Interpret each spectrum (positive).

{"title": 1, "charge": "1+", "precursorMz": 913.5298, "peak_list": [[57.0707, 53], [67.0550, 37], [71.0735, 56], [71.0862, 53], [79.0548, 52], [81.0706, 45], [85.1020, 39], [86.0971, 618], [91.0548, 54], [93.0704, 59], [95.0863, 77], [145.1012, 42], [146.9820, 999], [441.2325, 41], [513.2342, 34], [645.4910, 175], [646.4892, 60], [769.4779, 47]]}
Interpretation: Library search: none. No confident formula. Fragments with one fitting formula: 95.0863 C7H11+, 93.0704 C7H9+, 91.0548 C7H7+, 86.0971 C5H12N+, 79.0548 C6H7+, 71.0862 C5H11+, 57.0707 C4H9+. Commonly read as 86.0971 (leucine or isoleucine immonium), though other structures fit. RT 5.8 min.

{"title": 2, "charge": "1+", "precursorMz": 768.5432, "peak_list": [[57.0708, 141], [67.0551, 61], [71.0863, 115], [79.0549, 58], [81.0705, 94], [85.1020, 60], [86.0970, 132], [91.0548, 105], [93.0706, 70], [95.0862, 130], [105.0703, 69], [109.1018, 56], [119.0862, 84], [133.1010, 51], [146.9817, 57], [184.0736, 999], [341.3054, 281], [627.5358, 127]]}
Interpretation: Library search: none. No confident formula. Fragments with one fitting formula: 119.0862 C9H11+, 109.1018 C8H13+, 105.0703 C8H9+, 95.0862 C7H11+, 93.0706 C7H9+, 91.0548 C7H7+, 86.0970 C5H12N+, 85.1020 C6H13+, 81.0705 C6H9+, 79.0549 C6H7+, 71.0863 C5H11+, 67.0551 C5H7+. RT 5.8 min.

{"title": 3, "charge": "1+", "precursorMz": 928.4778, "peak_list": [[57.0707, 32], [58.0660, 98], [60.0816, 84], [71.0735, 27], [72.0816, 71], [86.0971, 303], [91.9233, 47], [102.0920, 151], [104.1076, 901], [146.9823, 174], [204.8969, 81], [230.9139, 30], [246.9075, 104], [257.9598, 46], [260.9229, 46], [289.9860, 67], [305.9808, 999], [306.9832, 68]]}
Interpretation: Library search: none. No confident formula. Fragments with one fitting formula: 104.1076 C5H14NO+, 102.0920 C5H12NO+, 86.0971 C5H12N+, 72.0816 C4H10N+, 60.0816 C3H10N+, 58.0660 C3H8N+. Commonly read as 104.1076 (choline), 86.0971 (leucine or isoleucine immonium), though other structures fit. RT 5.8 min.

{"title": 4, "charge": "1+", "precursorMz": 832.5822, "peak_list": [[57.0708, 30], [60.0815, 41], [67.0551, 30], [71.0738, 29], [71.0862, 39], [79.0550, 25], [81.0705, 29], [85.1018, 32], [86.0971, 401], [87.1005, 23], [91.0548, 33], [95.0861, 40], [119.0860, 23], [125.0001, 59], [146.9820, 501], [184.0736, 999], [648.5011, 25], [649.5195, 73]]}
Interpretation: Ion formula probably C46H84NNaO8P+. Class: Glycerophospholipids. RT 5.8 min.
Fragment ions: m/z 60.0815 C3H10N+; m/z 86.0971 C5H12N+; m/z 146.9820 C2H5NaO4P+

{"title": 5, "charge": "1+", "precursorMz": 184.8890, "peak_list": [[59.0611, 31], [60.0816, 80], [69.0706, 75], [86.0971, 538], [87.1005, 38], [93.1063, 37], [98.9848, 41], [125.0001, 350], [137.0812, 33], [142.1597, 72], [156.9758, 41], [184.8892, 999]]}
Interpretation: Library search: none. No confident formula. RT 5.8 min.

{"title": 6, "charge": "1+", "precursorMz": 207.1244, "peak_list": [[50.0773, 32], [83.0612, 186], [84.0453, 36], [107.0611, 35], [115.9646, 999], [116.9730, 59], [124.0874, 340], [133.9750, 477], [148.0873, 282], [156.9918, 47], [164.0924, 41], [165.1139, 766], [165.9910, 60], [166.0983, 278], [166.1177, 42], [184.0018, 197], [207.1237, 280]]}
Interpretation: Composition C10H15N4O+; not identified further. RT 5.7 min.
Fragment ions: m/z 83.0612 C4H7N2+; m/z 124.0874 C6H10N3+; m/z 148.0873 C8H10N3+; m/z 165.1139 C8H13N4+; m/z 166.0983 C8H12N3O+; m/z 207.1237 C10H15N4O+ (precursor)

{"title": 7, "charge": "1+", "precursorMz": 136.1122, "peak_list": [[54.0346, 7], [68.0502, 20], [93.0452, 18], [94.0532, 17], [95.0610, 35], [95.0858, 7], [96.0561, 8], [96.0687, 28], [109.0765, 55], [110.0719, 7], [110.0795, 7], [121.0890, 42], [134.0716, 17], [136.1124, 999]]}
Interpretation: Ion formula probably C9H14N+. RT 5.7 min.

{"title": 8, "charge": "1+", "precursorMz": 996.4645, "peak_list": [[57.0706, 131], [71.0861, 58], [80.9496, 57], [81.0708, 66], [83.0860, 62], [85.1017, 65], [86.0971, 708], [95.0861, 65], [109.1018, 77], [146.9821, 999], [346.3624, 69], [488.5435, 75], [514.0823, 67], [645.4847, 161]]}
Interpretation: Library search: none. No confident formula. Fragments with one fitting formula: 109.1018 C8H13+, 95.0861 C7H11+, 86.0971 C5H12N+, 85.1017 C6H13+, 83.0860 C6H11+, 81.0708 C6H9+, 71.0861 C5H11+, 57.0706 C4H9+. Commonly read as 86.0971 (leucine or isoleucine immonium), though other structures fit. RT 5.8 min.

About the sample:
Acquired on: Q Exactive
Run type: blank
Method: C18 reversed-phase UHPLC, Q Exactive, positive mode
Title: Lab Serum Samples - No Phree Kit 020520
MassIVE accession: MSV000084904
